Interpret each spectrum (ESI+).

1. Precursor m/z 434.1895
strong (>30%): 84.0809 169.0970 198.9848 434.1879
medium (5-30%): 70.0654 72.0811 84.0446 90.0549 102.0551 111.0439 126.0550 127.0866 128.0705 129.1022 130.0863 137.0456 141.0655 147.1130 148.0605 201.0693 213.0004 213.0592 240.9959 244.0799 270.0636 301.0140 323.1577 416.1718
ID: Ion C17H32N5O4S2+, likely [M+H]+ of C17H31N5O4S2; structure open. This scan alone may not settle the call. (p = 0.79). Retention 19 s.
Peak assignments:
- 434.1879 = precursor
- 323.1577 = C12H27N4O2S2+
- 213.0592 = C10H13O3S+
- 169.0970 = C8H13N2O2+
- 148.0605 = C5H10NO4+
- 147.1130 = C6H15N2O2+
- 141.0655 = C6H9N2O2+
- 130.0863 = C6H12NO2+
- 129.1022 = C6H13N2O+
- 128.0705 = C6H10NO2+
- 127.0866 = C6H11N2O+
- 126.0550 = C6H8NO2+
- 111.0439 = C6H7O2+
- 102.0551 = C4H8NO2+
- 90.0549 = C3H8NO2+
- 84.0809 = C5H10N+
- 84.0446 = C4H6NO+
- 72.0811 = C4H10N+
- 70.0654 = C4H8N+

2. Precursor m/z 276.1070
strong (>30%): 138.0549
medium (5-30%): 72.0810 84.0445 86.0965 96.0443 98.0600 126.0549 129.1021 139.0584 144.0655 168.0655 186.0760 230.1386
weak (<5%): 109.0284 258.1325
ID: Likely N-Acetylmuramic Acid, CC(=O)NC1C(O)OC(CO)C(O)C1OC(C)C(=O)O (C11H19NO8, [M+H-H2O]+). Likely class: Organooxygen compounds. (p = 0.75). Retention 22 s.
Ranked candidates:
- N-Acetylmuramic Acid, CC(=O)NC1C(O)OC(CO)C(O)C1OC(C)C(=O)O as [M+H-H2O]+ (0.75)
- CC(O)=NC1C2OCC(O2)C(O)C1OC(C)C(=O)O as [M+H]+ (0.13)
- none of these (0.12)
Peak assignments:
- 186.0760 = C8H12NO4+ (loss of C3H6O3)
- 168.0655 = C8H10NO3+
- 144.0655 = C6H10NO3+
- 138.0549 = C7H8NO2+
- 126.0549 = C6H8NO2+
- 98.0600 = C5H8NO+
- 96.0443 = C5H6NO+
- 86.0965 = C5H12N+
- 84.0445 = C4H6NO+
- 72.0810 = C4H10N+

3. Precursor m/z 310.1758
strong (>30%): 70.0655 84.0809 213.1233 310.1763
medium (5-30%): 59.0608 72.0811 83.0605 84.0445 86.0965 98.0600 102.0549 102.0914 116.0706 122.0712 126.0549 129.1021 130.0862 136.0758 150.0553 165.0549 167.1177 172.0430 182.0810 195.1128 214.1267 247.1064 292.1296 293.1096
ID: [M+H]+ of C15H23N3O4; probably Pro-Pro-Pro, O=C(O)C1CCCN1C(=O)C1CCCN1C(=O)C1CCCN1 or a near isomer. Likely class: Polypeptides. (p = 0.70). Retention 26 s.
Ranked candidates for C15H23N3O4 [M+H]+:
- Pro-Pro-Pro, O=C(O)C1CCCN1C(=O)C1CCCN1C(=O)C1CCCN1 (0.70)
- none of these (0.30)
Peak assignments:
- 310.1763 = precursor
- 247.1064 = C13H15N2O3+ (loss of C2H9NO)
- 213.1233 = C10H17N2O3+ (loss of C5H7NO)
- 195.1128 = C10H15N2O2+
- 182.0810 = C9H12NO3+
- 167.1177 = C9H15N2O+
- 165.0549 = C9H9O3+
- 150.0553 = C8H8NO2+
- 136.0758 = C8H10NO+
- 130.0862 = C6H12NO2+
- 129.1021 = C6H13N2O+
- 126.0549 = C6H8NO2+
- 122.0712 = C6H8N3+
- 116.0706 = C5H10NO2+
- 102.0914 = C5H12NO+
- 102.0549 = C4H8NO2+
- 98.0600 = C5H8NO+
- 86.0965 = C5H12N+
- 84.0809 = C5H10N+
- 84.0445 = C4H6NO+
- 83.0605 = C4H7N2+
- 72.0811 = C4H10N+
- 70.0655 = C4H8N+
- 59.0608 = C2H7N2+

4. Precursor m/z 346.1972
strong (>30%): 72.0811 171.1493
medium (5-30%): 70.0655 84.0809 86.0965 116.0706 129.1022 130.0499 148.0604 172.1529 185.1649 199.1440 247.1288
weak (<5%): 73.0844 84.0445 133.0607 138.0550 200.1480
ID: [M+H]+ of C15H27N3O6; a weak lead is Val-Val-Glu, CC(C)C(N)C(=O)NC(C(=O)NC(CCC(=O)O)C(=O)O)C(C)C or something close to it. Likely class: Polypeptides. (p = 0.51). Retention 27 s.
Peak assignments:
- 247.1288 = C10H19N2O5+ (loss of C5H9NO)
- 199.1440 = C10H19N2O2+
- 185.1649 = C10H21N2O+
- 171.1493 = C9H19N2O+
- 148.0604 = C5H10NO4+
- 138.0550 = C7H8NO2+
- 133.0607 = C4H9N2O3+
- 130.0499 = C5H8NO3+
- 129.1022 = C6H13N2O+
- 116.0706 = C5H10NO2+
- 86.0965 = C5H12N+
- 84.0809 = C5H10N+
- 72.0811 = C4H10N+
- 70.0655 = C4H8N+

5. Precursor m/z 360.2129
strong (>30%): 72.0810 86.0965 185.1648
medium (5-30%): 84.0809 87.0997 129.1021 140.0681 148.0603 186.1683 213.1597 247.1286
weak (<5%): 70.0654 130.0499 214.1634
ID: [M+H]+ of C16H29N3O6; a weak lead is Ile-Val-Glu, CCC(C)C(N)C(=O)NC(C(=O)NC(CCC(=O)O)C(=O)O)C(C)C or something close to it. Likely class: Polypeptides. (p = 0.51). Retention 36 s.
Ranked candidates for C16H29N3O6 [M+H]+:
- Leu-Val-Glu, CC(C)CC(N)C(=O)NC(C(=O)NC(CCC(=O)O)C(=O)O)C(C)C (0.18)
- Ile-Val-Glu, CCC(C)C(N)C(=O)NC(C(=O)NC(CCC(=O)O)C(=O)O)C(C)C (0.09)
- Val-Leu-Glu, CC(C)CC(NC(=O)C(N)C(C)C)C(=O)NC(CCC(=O)O)C(=O)O (0.04)
- none of these (0.69)
Peak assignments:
- 247.1286 = C10H19N2O5+
- 213.1597 = C11H21N2O2+
- 185.1648 = C10H21N2O+
- 148.0603 = C5H10NO4+
- 129.1021 = C6H13N2O+
- 86.0965 = C5H12N+
- 84.0809 = C5H10N+
- 72.0810 = C4H10N+

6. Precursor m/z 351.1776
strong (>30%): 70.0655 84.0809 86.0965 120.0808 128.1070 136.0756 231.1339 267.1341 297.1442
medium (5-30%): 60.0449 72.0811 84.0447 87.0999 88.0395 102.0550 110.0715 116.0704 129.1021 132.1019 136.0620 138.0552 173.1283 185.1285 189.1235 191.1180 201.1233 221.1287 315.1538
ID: Ion C14H27N2O8+, likely [M+H]+ of C14H26N2O8; structure open. This scan alone may not settle the call. (p = 0.75). Retention 43 s.
Peak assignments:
- 315.1538 = C14H23N2O6+ (loss of 2 H2O)
- 297.1442 = C14H21N2O5+ (loss of 3 H2O)
- 267.1341 = C13H19N2O4+ (loss of CH8O4)
- 231.1339 = C10H19N2O4+
- 221.1287 = C12H17N2O2+
- 201.1233 = C9H17N2O3+
- 191.1180 = C11H15N2O+
- 189.1235 = C8H17N2O3+
- 185.1285 = C9H17N2O2+
- 173.1283 = C8H17N2O2+
- 138.0552 = C7H8NO2+
- 136.0756 = C8H10NO+
- 132.1019 = C6H14NO2+
- 129.1021 = C6H13N2O+
- 128.1070 = C7H14NO+
- 120.0808 = C8H10N+
- 116.0704 = C5H10NO2+
- 102.0550 = C4H8NO2+
- 88.0395 = C3H6NO2+
- 86.0965 = C5H12N+
- 84.0809 = C5H10N+
- 84.0447 = C4H6NO+
- 72.0811 = C4H10N+
- 70.0655 = C4H8N+
- 60.0449 = C2H6NO+

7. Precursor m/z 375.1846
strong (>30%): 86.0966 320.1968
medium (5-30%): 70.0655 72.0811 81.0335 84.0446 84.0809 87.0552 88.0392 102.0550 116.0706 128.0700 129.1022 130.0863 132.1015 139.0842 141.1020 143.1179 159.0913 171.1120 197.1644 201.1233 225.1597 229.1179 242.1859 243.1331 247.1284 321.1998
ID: Ion C15H27N4O7+, likely [M+H]+ of C15H26N4O7; structure open. (p = 0.89). Retention 43 s.
Peak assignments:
- 247.1284 = C10H19N2O5+
- 243.1331 = C11H19N2O4+
- 242.1859 = C12H24N3O2+
- 229.1179 = C10H17N2O4+
- 225.1597 = C12H21N2O2+
- 201.1233 = C9H17N2O3+
- 197.1644 = C11H21N2O+
- 171.1120 = C8H15N2O2+
- 159.0913 = C10H11N2+
- 143.1179 = C7H15N2O+
- 141.1020 = C7H13N2O+
- 132.1015 = C6H14NO2+
- 130.0863 = C6H12NO2+
- 129.1022 = C6H13N2O+
- 128.0700 = C6H10NO2+
- 116.0706 = C5H10NO2+
- 102.0550 = C4H8NO2+
- 88.0392 = C3H6NO2+
- 87.0552 = C3H7N2O+
- 86.0966 = C5H12N+
- 84.0809 = C5H10N+
- 84.0446 = C4H6NO+
- 81.0335 = C5H5O+
- 72.0811 = C4H10N+
- 70.0655 = C4H8N+

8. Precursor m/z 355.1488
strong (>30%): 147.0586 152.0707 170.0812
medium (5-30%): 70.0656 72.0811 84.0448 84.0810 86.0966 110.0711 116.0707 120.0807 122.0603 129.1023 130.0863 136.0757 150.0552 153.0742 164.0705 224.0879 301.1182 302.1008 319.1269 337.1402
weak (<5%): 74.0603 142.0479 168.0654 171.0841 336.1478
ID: Ion C16H23N2O7+, likely [M+H]+ of C16H22N2O7; structure open. (p = 0.80). Retention 47 s.
Peak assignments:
- 337.1402 = C16H21N2O6+ (loss of H2O)
- 319.1269 = C16H19N2O5+ (loss of 2 H2O)
- 302.1008 = C16H16NO5+ (loss of 2 H2O + NH3)
- 301.1182 = C16H17N2O4+ (loss of 3 H2O)
- 170.0812 = C8H12NO3+
- 168.0654 = C8H10NO3+
- 164.0705 = C9H10NO2+
- 152.0707 = C8H10NO2+
- 150.0552 = C8H8NO2+
- 136.0757 = C8H10NO+
- 130.0863 = C6H12NO2+
- 129.1023 = C6H13N2O+
- 122.0603 = C7H8NO+
- 120.0807 = C8H10N+
- 116.0707 = C5H10NO2+
- 86.0966 = C5H12N+
- 84.0810 = C5H10N+
- 84.0448 = C4H6NO+
- 72.0811 = C4H10N+
- 70.0656 = C4H8N+

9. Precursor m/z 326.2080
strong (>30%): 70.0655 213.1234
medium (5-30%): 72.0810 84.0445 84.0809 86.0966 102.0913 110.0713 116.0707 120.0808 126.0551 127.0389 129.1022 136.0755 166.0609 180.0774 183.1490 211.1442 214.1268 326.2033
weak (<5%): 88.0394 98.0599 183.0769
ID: [M+H]+ of C16H27N3O4; a weak lead is Ile-Pro-Pro, CCC(C)C(N)C(=O)N1CCCC1C(=O)N1CCCC1C(=O)O or something close to it. Likely class: Polypeptides. (p = 0.54). Retention 49 s.
Ranked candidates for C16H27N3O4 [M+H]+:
- Ile-Pro-Pro, CCC(C)C(N)C(=O)N1CCCC1C(=O)N1CCCC1C(=O)O (0.54)
- Leu-Pro-Pro, CC(C)CC(N)C(=O)N1CCCC1C(=O)N1CCCC1C(=O)O (0.13)
- none of these (0.33)
Peak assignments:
- 213.1234 = C10H17N2O3+
- 211.1442 = C11H19N2O2+
- 183.1490 = C10H19N2O+
- 180.0774 = C8H10N3O2+
- 166.0609 = C7H8N3O2+
- 136.0755 = C8H10NO+
- 129.1022 = C6H13N2O+
- 127.0389 = C6H7O3+
- 126.0551 = C6H8NO2+
- 120.0808 = C8H10N+
- 116.0707 = C5H10NO2+
- 110.0713 = C5H8N3+
- 102.0913 = C5H12NO+
- 86.0966 = C5H12N+
- 84.0809 = C5H10N+
- 84.0445 = C4H6NO+
- 72.0810 = C4H10N+
- 70.0655 = C4H8N+

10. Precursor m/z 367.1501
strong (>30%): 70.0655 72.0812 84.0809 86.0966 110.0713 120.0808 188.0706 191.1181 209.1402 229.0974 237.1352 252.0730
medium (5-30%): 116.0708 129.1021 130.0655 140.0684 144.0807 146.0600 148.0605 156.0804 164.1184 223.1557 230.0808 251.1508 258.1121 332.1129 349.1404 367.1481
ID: [M+H]+ of C17H22N2O7; a weak lead is 1-beta-D-Glucopyranosyl-L-tryptophan, NC(Cc1cn(C2OC(CO)C(O)C(O)C2O)c2ccccc12)C(=O)O or something close to it. (p = 0.68). Retention 50 s.
Ranked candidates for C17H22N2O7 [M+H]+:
- 1-beta-D-Glucopyranosyl-L-tryptophan, NC(Cc1cn(C2OC(CO)C(O)C(O)C2O)c2ccccc12)C(=O)O (0.16)
- Tryptophan 2-C-mannoside, NC(Cc1c(C2OC(CO)C(O)C(O)C2O)[nH]c2ccccc12)C(=O)O (0.11)
- none of these (0.73)
Peak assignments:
- 367.1481 = precursor
- 349.1404 = C17H21N2O6+ (loss of H2O)
- 332.1129 = C17H18NO6+ (loss of H2O + NH3)
- 258.1121 = C15H16NO3+
- 252.0730 = C11H12N2O5+•
- 251.1508 = C14H21NO3+•
- 237.1352 = C13H19NO3+•
- 230.0808 = C13H12NO3+
- 229.0974 = C13H13N2O2+
- 223.1557 = C13H21NO2+•
- 209.1402 = C12H19NO2+•
- 191.1181 = C11H15N2O+
- 188.0706 = C11H10NO2+
- 156.0804 = C11H10N+
- 148.0605 = C5H10NO4+
- 146.0600 = C9H8NO+
- 144.0807 = C10H10N+
- 130.0655 = C9H8N+
- 129.1021 = C6H13N2O+
- 120.0808 = C8H10N+
- 116.0708 = C5H10NO2+
- 86.0966 = C5H12N+
- 84.0809 = C5H10N+
- 72.0812 = C4H10N+
- 70.0655 = C4H8N+

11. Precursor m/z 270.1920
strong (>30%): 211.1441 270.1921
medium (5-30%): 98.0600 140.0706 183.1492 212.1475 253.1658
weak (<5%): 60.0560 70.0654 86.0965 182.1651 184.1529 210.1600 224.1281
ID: [M+H]+ of C12H23N5O2; a weak lead is cyclo(L-Leu-Arg), CC(C)CC1NC(=O)C(CCCNC(=N)N)NC1=O or something close to it. (p = 0.51). Retention 51 s.
Ranked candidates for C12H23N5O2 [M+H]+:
- cyclo(L-Leu-Arg), CC(C)CC1NC(=O)C(CCCNC(=N)N)NC1=O (0.36)
- CCC(C)C1NC(=O)C(CCCNC(=N)N)NC1=O (in silico) (0.08)
- none of these (0.56)
Peak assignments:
- 270.1921 = precursor
- 253.1658 = C12H21N4O2+ (loss of NH3)
- 211.1441 = C11H19N2O2+ (loss of CH5N3)
- 210.1600 = C11H20N3O+ (loss of CH4N2O)
- 183.1492 = C10H19N2O+ (loss of C2H5N3O)
- 140.0706 = C7H10NO2+
- 98.0600 = C5H8NO+

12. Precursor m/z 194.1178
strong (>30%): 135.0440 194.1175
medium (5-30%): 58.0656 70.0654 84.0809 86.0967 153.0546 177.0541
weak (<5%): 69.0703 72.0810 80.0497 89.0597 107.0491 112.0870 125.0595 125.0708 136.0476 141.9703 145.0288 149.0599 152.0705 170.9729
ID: Ion C11H16NO2+, likely [M+H]+ of C11H15NO2; structure open. (p = 0.81). Retention 52 s.
Peak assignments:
- 194.1175 = precursor
- 152.0705 = C8H10NO2+ (loss of C3H6)
- 149.0599 = C9H9O2+ (loss of C2H7N)
- 135.0440 = C8H7O2+ (loss of C3H9N)
- 125.0595 = C7H9O2+ (loss of C4H7N)
- 107.0491 = C7H7O+ (loss of C4H9NO)
- 86.0967 = C5H12N+
- 84.0809 = C5H10N+
- 80.0497 = C5H6N+
- 72.0810 = C4H10N+
- 70.0654 = C4H8N+
- 69.0703 = C5H9+
- 58.0656 = C3H8N+

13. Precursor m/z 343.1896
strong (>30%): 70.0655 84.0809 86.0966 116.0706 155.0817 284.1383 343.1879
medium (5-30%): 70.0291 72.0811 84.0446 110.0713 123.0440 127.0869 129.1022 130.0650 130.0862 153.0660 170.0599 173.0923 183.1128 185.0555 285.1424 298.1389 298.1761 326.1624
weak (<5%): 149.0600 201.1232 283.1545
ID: Ion C17H23N6O2+, likely [M+H]+ of C17H22N6O2; structure open. This scan alone may not settle the call. (p = 0.78). Retention 56 s.
Ranked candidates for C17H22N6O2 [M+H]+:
- NC(N)=NCCCC1NC(=O)C(Cc2c[nH]c3ccccc23)NC1=O (0.36)
- none of these (0.64)
Peak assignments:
- 343.1879 = precursor
- 326.1624 = C17H20N5O2+ (loss of NH3)
- 284.1383 = C16H18N3O2+ (loss of CH5N3)
- 283.1545 = C16H19N4O+ (loss of CH4N2O)
- 183.1128 = C9H15N2O2+
- 170.0599 = C11H8NO+
- 155.0817 = C7H11N2O2+
- 153.0660 = C7H9N2O2+
- 149.0600 = C9H9O2+
- 130.0862 = C6H12NO2+
- 130.0650 = C9H8N+
- 129.1022 = C6H13N2O+
- 127.0869 = C6H11N2O+
- 123.0440 = C7H7O2+
- 116.0706 = C5H10NO2+
- 110.0713 = C5H8N3+
- 86.0966 = C5H12N+
- 84.0809 = C5H10N+
- 84.0446 = C4H6NO+
- 72.0811 = C4H10N+
- 70.0655 = C4H8N+
- 70.0291 = C3H4NO+

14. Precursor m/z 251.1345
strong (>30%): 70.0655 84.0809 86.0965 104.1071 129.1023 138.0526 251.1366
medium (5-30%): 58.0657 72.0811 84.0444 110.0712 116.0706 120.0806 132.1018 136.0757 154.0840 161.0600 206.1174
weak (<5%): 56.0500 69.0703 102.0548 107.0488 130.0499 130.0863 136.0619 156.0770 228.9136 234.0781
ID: Ion C11H20N2NaO3+, likely [M+Na]+ of C11H20N2O3; structure open. This scan alone may not settle the call. (p = 0.74). Retention 57 s.
Peak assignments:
- 251.1366 = precursor
- 154.0840 = C6H13NNaO2+ (loss of C5H7NO)
- 138.0526 = C5H9NNaO2+
- 136.0757 = C8H10NO+
- 132.1018 = C6H14NO2+
- 130.0863 = C6H12NO2+
- 130.0499 = C5H8NO3+
- 129.1023 = C6H13N2O+
- 120.0806 = C8H10N+
- 116.0706 = C5H10NO2+
- 107.0488 = C7H7O+
- 104.1071 = C5H14NO+
- 102.0548 = C4H8NO2+
- 86.0965 = C5H12N+
- 84.0809 = C5H10N+
- 84.0444 = C4H6NO+
- 72.0811 = C4H10N+
- 70.0655 = C4H8N+
- 69.0703 = C5H9+
- 58.0657 = C3H8N+
- 56.0500 = C3H6N+

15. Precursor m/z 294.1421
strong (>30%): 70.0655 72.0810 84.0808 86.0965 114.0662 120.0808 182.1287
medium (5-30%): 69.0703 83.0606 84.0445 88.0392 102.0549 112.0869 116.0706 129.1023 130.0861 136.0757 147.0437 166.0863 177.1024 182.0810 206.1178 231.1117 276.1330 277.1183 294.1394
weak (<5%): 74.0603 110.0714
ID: Ion C14H20N3O4+, likely [M+H]+ of C14H19N3O4; structure open. Likely class: Carboxylic acids and derivatives. This scan alone may not settle the call. (p = 0.84). Retention 59 s.
Ranked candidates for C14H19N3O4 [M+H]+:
- Gln-Phe, NC(=O)CCC(N)C(=O)NC(Cc1ccccc1)C(=O)O (0.49)
- none of these (0.51)
Peak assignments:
- 277.1183 = C14H17N2O4+ (loss of NH3)
- 276.1330 = C14H18N3O3+ (loss of H2O)
- 231.1117 = C13H15N2O2+ (loss of CH5NO2)
- 206.1178 = C12H16NO2+ (loss of C2H4N2O2)
- 182.1287 = C9H16N3O+
- 182.0810 = C9H12NO3+
- 177.1024 = C10H13N2O+
- 166.0863 = C9H12NO2+
- 147.0437 = C9H7O2+
- 136.0757 = C8H10NO+
- 130.0861 = C6H12NO2+
- 129.1023 = C6H13N2O+
- 120.0808 = C8H10N+
- 114.0662 = C4H8N3O+
- 112.0869 = C5H10N3+
- 102.0549 = C4H8NO2+
- 88.0392 = C3H6NO2+
- 86.0965 = C5H12N+
- 84.0808 = C5H10N+
- 84.0445 = C4H6NO+
- 83.0606 = C4H7N2+
- 72.0810 = C4H10N+
- 70.0655 = C4H8N+
- 69.0703 = C5H9+

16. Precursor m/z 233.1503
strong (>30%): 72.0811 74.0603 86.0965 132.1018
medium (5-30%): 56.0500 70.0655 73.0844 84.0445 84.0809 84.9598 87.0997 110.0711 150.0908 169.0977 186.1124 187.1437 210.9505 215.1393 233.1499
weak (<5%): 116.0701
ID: Ion C10H21N2O4+, likely [M+H]+ of C10H20N2O4; structure open. (p = 0.96). Retention 59 s.
Ranked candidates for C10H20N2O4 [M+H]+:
- Threonylleucine, CC(C)CC(NC(=O)C(N)C(C)O)C(=O)O (0.07)
- Thr-Ile, CCC(C)C(NC(=O)C(N)C(C)O)C(=O)O (0.06)
- none of these (0.87)
Peak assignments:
- 233.1499 = precursor
- 215.1393 = C10H19N2O3+ (loss of H2O)
- 187.1437 = C9H19N2O2+ (loss of CH2O2)
- 186.1124 = C9H16NO3+ (loss of CH5NO)
- 169.0977 = C8H13N2O2+ (loss of C2H8O2)
- 150.0908 = C9H12NO+ (loss of CH9NO3)
- 132.1018 = C6H14NO2+
- 86.0965 = C5H12N+
- 84.0809 = C5H10N+
- 84.0445 = C4H6NO+
- 74.0603 = C3H8NO+
- 72.0811 = C4H10N+
- 70.0655 = C4H8N+
- 56.0500 = C3H6N+

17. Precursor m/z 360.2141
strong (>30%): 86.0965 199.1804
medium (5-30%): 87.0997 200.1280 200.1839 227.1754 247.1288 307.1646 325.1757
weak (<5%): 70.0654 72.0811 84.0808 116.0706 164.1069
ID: [M+H]+ of C16H29N3O6; a weak lead is Leu-Leu-Asp, CC(C)CC(N)C(=O)NC(CC(C)C)C(=O)NC(CC(=O)O)C(=O)O or something close to it. (p = 0.51). Retention 61 s.
Ranked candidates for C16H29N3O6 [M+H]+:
- Leu-Leu-Asp, CC(C)CC(N)C(=O)NC(CC(C)C)C(=O)NC(CC(=O)O)C(=O)O (0.30)
- Leu-Ile-Asp, CCC(C)C(NC(=O)C(N)CC(C)C)C(=O)NC(CC(=O)O)C(=O)O (0.07)
- Ile-Leu-Asp, CCC(C)C(N)C(=O)NC(CC(C)C)C(=O)NC(CC(=O)O)C(=O)O (0.05)
- Ile-Ile-Asp, CCC(C)C(N)C(=O)NC(C(=O)NC(CC(=O)O)C(=O)O)C(C)CC (0.05)
- none of these (0.53)
Peak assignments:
- 325.1757 = C16H25N2O5+ (loss of H2O + NH3)
- 307.1646 = C16H23N2O4+ (loss of 2 H2O + NH3)
- 247.1288 = C10H19N2O5+
- 227.1754 = C12H23N2O2+
- 200.1280 = C10H18NO3+
- 199.1804 = C11H23N2O+
- 164.1069 = C10H14NO+
- 116.0706 = C5H10NO2+
- 86.0965 = C5H12N+

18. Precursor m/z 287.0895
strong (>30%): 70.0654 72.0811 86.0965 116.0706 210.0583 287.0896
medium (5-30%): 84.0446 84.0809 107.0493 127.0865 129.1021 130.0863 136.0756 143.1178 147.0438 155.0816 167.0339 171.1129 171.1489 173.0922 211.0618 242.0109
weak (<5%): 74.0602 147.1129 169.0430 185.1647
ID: Small ions: 116.0706 C5H10NO2+, 86.0965 C5H12N+, 84.0809 C5H10N+, 84.0446 C4H6NO+, 72.0811 C4H10N+, 70.0654 C4H8N+. Commonly read as 86.0965 (leucine or isoleucine immonium), 84.0809 (lysine or pipecolate immonium), 70.0654 (proline immonium), though other structures fit. No confident formula. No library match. Retention 62 s.

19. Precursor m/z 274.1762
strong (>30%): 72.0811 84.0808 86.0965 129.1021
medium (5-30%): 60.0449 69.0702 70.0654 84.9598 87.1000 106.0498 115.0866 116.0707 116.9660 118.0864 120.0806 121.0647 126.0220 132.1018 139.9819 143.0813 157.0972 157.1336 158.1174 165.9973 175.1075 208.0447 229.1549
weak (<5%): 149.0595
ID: Tentative composition C12H24N3O4+. Likely class: Carboxylic acids and derivatives. (p = 0.57). Retention 62 s.
Ranked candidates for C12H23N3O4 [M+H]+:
- Gly-Val-Val, CC(C)C(NC(=O)C(NC(=O)CN)C(C)C)C(=O)O (0.14)
- Ala-Ala-Ile, CCC(C)C(NC(=O)C(C)NC(=O)C(C)N)C(=O)O (0.06)
- none of these (0.80)
Peak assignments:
- 229.1549 = C11H21N2O3+ (loss of CH3NO)
- 175.1075 = C7H15N2O3+ (loss of C5H9NO)
- 158.1174 = C8H16NO2+
- 157.1336 = C8H17N2O+
- 157.0972 = C7H13N2O2+
- 143.0813 = C6H11N2O2+
- 132.1018 = C6H14NO2+
- 129.1021 = C6H13N2O+
- 121.0647 = C8H9O+
- 120.0806 = C8H10N+
- 118.0864 = C5H12NO2+
- 116.0707 = C5H10NO2+
- 115.0866 = C5H11N2O+
- 106.0498 = C3H8NO3+
- 86.0965 = C5H12N+
- 84.0808 = C5H10N+
- 72.0811 = C4H10N+
- 70.0654 = C4H8N+
- 69.0702 = C5H9+
- 60.0449 = C2H6NO+

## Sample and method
Organism: Mus musculus
Instrument: Q Exactive
Study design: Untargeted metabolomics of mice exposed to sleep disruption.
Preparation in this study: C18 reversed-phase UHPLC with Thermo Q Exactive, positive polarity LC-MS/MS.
Treatment: sleep disruption (group not specified)
Method: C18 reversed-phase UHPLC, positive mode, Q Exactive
Strain: C57BL/6N
Title: ONR MouseStudy
